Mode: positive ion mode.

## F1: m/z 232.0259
153.073[4]; 152.068[58]; 143.086[6]; 111.061[8]; 111.043[4]; 110.059[100] [C6H8NO+]; 109.050[13]; 108.042[4]
92.048[6] [C6H6N+]
Call: Likely Paracetamol sulfate, CC(=O)Nc1ccc(OS(=O)(=O)O)cc1 (C8H9NO5S, [M+H]+). Likely class: Organic sulfuric acids and derivatives. Confidence 0.76. RT 34 s.
Structure candidates for C8H9NO5S [M+H]+, most likely first: Paracetamol sulfate, CC(=O)Nc1ccc(OS(=O)(=O)O)cc1: 0.76; something else: 0.24

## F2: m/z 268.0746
230.035[5]; 211.026[11]; 183.039[6]; 182.039[6]; 181.040[100]; 179.028[5] [C8H7N2OS+ loss of C3H7NO2]; 175.081[4]; 166.019[14]
148.061[8]; 131.000[5]
Call: Likely formula C11H13N3O3S ([M+H]+, ion C11H14N3O3S+). Confidence 0.72. RT 55 s.
Structure candidates for C11H13N3O3S [M+H]+, most likely first: COc1ccc2nc(SCC(N)C(=O)O)[nH]c2c1: 0.45; something else: 0.55

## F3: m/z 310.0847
183.030[4]; 182.044[7]; 181.042[100] [C8H9N2OS+]; 181.011[5]; 166.020[11]; 165.957[2]; 150.014[2]; 148.062[6]
136.015[2]; 135.007[3]; 130.048[11] [C5H8NO3+]; 128.976[2]; 105.042[3]; 84.041[2]
Call: Tentative composition C13H16N3O4S+. This scan alone may not settle the call. Confidence 0.72. RT 143 s.

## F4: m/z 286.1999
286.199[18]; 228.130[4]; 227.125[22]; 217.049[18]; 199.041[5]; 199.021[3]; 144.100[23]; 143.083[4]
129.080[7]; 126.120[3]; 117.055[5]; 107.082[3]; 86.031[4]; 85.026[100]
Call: Tentative composition C15H28NO4+. This scan alone may not settle the call. Much of the strong signal is not assigned to this ion. RT 218 s.

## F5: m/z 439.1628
375.135[4]; 360.124[4]; 339.159[5]; 258.100[4]; 235.097[9]; 208.093[12]; 207.090[100]; 206.082[10]
205.074[4]; 192.078[13]; 190.064[7]; 180.080[13] [C13H10N+]; 178.075[4]; 169.051[5]
Call: [M+H]+ of C22H23ClN6O2; a weak lead is CC(O)CCc1nc(Cl)c(CO)n1Cc1ccc(-c2ccccc2-c2nn[nH]n2)cc1 or something close to it. Confidence 0.52. RT 262 s.
Structure candidates for C22H23ClN6O2 [M+H]+, most likely first: CC(O)CCc1nc(Cl)c(CO)n1Cc1ccc(-c2ccccc2-c2nn[nH]n2)cc1: 0.41; CCCC(O)c1nc(Cl)c(CO)n1Cc1ccc(-c2ccccc2-c2nn[nH]n2)cc1: 0.06; something else: 0.53

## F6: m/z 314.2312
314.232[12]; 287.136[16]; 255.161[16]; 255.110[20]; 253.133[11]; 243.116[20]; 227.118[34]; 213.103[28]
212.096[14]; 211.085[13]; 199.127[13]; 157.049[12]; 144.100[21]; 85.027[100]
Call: Tentative composition C17H32NO4+. This scan alone may not settle the call. Much of the strong signal is not assigned to this ion. RT 273 s.

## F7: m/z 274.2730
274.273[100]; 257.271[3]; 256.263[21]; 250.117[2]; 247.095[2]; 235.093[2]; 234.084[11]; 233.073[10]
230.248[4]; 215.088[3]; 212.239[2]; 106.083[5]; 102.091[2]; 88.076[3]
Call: Tentative composition C16H36NO2+. RT 312 s.

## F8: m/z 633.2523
633.251[24] [C33H37N4O9+ precursor]; 429.164[13]; 427.147[11]; 327.131[10]; 326.124[4]; 301.115[10]; 300.140[18]; 299.136[100]
286.128[7] [C13H20NO6+]; 285.122[5] [C16H17N2O3+]; 273.121[4] [C15H17N2O3+]; 255.110[10]; 205.094[7] [C11H13N2O2+]; 190.084[5] [C11H12NO2+]
Call: Tentative composition C33H37N4O9+. Confidence 0.66. RT 315 s.

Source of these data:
Organism or sample type: Homo sapiens
Instrument: maXis
Material: plasma
Dataset: S aureus infection biomarkers
Keywords: GNPS, Metabolomics, plasma, human
